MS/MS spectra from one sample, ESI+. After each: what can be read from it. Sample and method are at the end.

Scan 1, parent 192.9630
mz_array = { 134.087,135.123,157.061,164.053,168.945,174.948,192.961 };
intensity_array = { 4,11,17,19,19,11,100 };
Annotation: Reads as inorganic or metal-containing ion. A better scan would help confirm this. Retention 4.0 min.

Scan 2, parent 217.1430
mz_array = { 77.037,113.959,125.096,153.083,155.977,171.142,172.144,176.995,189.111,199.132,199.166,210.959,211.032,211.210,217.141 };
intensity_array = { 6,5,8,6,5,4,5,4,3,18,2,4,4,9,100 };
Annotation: C11H21O4+; most likely C11H20O4 as [M+H]+. No structure assigned. Retention 4.3 min.

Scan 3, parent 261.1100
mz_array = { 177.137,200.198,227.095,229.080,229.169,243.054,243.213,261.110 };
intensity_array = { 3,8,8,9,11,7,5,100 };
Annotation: Tentative composition C13H18NaO4+. A better scan would help confirm this. Retention 3.9 min.

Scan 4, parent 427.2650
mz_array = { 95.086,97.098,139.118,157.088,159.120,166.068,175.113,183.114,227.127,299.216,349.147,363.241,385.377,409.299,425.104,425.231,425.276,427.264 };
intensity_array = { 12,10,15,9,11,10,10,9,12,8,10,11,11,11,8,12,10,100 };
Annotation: Small ions: 95.086 C7H11+. Retention 4.0 min.

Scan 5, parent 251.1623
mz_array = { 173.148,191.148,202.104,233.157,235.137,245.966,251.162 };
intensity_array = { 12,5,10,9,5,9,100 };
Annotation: Tentative composition C13H24NaO3+. A better scan would help confirm this. Retention 3.9 min.

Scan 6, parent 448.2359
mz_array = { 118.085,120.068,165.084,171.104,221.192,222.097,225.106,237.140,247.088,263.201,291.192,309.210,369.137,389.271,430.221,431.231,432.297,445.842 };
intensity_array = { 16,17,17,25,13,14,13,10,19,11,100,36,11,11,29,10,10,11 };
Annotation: Tentative composition C21H38NO7S+. Retention 3.9 min.

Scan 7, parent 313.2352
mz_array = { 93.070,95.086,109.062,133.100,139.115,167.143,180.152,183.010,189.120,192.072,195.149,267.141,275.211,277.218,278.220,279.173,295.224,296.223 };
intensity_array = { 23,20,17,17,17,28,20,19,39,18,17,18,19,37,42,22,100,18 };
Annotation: Tentative composition C18H33O4+. Some main peaks are unassigned, so the spectrum may be mixed. Retention 4.2 min.

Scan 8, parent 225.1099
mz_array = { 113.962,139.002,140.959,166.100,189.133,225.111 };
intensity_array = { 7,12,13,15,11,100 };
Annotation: Tentative composition C10H18NaO4+. A better scan would help confirm this. Retention 3.9 min.

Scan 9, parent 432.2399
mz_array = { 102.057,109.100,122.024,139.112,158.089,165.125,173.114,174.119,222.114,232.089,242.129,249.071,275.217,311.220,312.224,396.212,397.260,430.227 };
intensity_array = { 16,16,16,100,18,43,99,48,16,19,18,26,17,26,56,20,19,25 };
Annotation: Small ions: 139.112 C9H15O+. Retention 3.7 min.

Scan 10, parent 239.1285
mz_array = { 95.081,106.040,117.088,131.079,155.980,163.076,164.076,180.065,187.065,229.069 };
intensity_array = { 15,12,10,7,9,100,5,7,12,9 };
ion = ["","","","","","C10H11O2+","","","",""]
Annotation: C13H19O4+; most likely C13H18O4 as [M+H]+. No structure assigned. Likely class: Benzene and substituted derivatives. A better scan would help confirm this. Retention 4.1 min.
Possible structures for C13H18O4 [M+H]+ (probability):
1-(2-hydroxypropoxy)propan-2-yl benzoate, CC(O)COCC(C)OC(=O)c1ccccc1: 30%
3-(3-hydroxypropoxy)propyl benzoate, O=C(OCCCOCCCO)c1ccccc1: 11%
2-(2-hydroxypropoxy)propyl benzoate, CC(O)COC(C)COC(=O)c1ccccc1: 5%
1-(1-hydroxypropan-2-yloxy)propan-2-yl benzoate, CC(CO)OCC(C)OC(=O)c1ccccc1: 5%
2-(1-hydroxypropan-2-yloxy)propyl benzoate, CC(CO)OC(C)COC(=O)c1ccccc1: 3%
other: 46%

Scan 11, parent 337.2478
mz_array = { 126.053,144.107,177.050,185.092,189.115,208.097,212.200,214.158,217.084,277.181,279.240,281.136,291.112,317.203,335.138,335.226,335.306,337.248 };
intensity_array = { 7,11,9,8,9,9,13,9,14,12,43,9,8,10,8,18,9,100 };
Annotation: Tentative composition C17H34N2NaO3+. A better scan would help confirm this. Retention 4.0 min.

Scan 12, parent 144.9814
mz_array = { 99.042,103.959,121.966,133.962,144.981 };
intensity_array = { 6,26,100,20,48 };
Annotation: Tentative composition C2H7ClO3P+. Some main peaks are unassigned, so the spectrum may be mixed. Retention 4.2 min.

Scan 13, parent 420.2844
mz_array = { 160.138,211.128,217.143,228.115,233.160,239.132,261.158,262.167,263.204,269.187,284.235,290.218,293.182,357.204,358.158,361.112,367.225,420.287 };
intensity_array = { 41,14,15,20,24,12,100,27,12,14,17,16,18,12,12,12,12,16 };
ion = ["","","C11H21O4+","","","","C15H21N2O2+","","","","","","","","","","","precursor"]
Annotation: Tentative composition C23H38N3O4+. Retention 4.1 min.
Possible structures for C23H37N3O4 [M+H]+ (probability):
CCOC(=O)C(NC(=O)C(CC(C)C)NC(=O)C(N)Cc1ccccc1)C(C)CC (in silico): 4%
CCOC(=O)C(CC(C)C)NC(=O)C(Cc1ccccc1)NC(=O)C(N)CC(C)C (in silico): 3%
CCOC(=O)C(NC(=O)C(Cc1ccccc1)NC(=O)C(N)CC(C)C)C(C)CC (in silico): 3%
other: 90%

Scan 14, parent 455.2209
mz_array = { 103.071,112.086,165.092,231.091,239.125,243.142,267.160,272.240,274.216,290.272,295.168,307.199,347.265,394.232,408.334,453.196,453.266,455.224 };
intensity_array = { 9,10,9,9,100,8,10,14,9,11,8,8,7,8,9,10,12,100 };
ion = ["","","C10H13O2+","","C11H20NaO4+","","C15H23O4+","","","","","","","","","","","precursor"]
Annotation: Tentative composition C21H36NaO9+. Retention 4.3 min.

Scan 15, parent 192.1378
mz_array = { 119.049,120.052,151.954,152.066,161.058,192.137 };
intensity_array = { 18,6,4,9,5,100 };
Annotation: Composition C12H18NO+; not identified further. Retention 4.2 min.

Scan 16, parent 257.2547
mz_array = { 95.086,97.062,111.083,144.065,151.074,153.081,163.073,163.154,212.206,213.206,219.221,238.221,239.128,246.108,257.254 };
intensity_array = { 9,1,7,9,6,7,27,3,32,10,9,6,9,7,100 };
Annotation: Unknown. Retention 4.0 min.

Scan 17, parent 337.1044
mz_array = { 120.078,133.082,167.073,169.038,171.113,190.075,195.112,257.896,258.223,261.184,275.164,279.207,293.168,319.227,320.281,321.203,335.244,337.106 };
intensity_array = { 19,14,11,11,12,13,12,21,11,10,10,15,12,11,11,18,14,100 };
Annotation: Tentative composition C18H18NaO5+. Another ion of the same compound would help confirm this. Retention 3.7 min.

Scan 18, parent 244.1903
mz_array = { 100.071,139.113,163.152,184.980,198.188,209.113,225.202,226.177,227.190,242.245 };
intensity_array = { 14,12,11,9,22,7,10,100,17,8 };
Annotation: Composition C13H26NO3+; not identified further. Retention 4.1 min.

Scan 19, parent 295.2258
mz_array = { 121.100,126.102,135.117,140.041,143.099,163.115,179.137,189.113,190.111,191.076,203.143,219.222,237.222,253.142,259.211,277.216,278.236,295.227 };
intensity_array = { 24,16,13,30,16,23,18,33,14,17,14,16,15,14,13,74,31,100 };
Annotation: Composition C18H31O3+; not identified further. Some main peaks are unassigned, so the spectrum may be mixed. Retention 4.2 min.

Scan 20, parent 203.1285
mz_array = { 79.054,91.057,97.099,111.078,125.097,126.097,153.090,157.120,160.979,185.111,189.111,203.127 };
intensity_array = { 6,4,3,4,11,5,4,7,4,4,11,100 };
ion = ["C6H7+","","","","C8H13O+","","C9H13O2+","","","","C9H17O4+","precursor"]
Annotation: Tentative composition C10H19O4+. Retention 3.9 min.

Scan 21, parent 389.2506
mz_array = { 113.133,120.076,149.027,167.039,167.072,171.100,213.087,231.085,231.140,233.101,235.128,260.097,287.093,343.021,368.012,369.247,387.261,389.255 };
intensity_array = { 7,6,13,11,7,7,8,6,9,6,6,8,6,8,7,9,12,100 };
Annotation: Precursor loses HF to 369.247. Small ions: 113.133 C8H17+. Retention 3.7 min.

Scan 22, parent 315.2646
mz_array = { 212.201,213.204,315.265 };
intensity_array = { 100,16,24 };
ion = ["C13H26NO+","","precursor"]
Annotation: [M+H]+ of C17H34N2O3; best candidate, uncertain: 2-[3-(decanoylamino)propyl-dimethylazaniumyl]acetate, CCCCCCCCCC(=O)NCCC[N+](C)(C)CC(=O)[O-]. Retention 4.0 min.
Possible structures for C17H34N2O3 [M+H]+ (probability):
2-[3-(decanoylamino)propyl-dimethylazaniumyl]acetate, CCCCCCCCCC(=O)NCCC[N+](C)(C)CC(=O)[O-]: 54%
other: 46%

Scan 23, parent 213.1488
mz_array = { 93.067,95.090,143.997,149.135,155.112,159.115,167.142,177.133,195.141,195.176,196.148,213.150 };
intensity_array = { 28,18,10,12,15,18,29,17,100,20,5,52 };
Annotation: C12H21O3+; most likely C12H20O3 as [M+H]+. No structure assigned. Retention 4.2 min.

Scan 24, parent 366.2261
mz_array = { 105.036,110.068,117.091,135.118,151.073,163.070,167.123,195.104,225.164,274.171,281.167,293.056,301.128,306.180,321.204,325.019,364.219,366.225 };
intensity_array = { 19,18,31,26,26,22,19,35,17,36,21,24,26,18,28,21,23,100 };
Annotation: Tentative composition C20H32NO5+. A better scan would help confirm this. Some main peaks are unassigned, so the spectrum may be mixed. Retention 3.8 min.

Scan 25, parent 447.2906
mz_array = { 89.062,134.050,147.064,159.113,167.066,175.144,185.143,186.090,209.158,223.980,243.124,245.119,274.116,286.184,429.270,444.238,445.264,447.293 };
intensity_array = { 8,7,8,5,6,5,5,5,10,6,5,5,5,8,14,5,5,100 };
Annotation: Tentative composition C21H44NaO8+. Another ion of the same compound would help confirm this. Retention 4.1 min.

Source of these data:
Organism or sample type: Homo sapiens
Acquired on: maXis
Study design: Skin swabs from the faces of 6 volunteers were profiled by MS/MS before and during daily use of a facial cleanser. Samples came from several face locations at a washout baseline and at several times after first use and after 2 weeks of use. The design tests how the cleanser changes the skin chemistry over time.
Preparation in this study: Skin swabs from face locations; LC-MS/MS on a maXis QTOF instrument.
This injection: material: facial skin swab; treatment: Colgate facial cleanser; time: day 14, 0 hours after use
Study: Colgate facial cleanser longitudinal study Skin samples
Keywords: Facial cleanser, skin, temporal
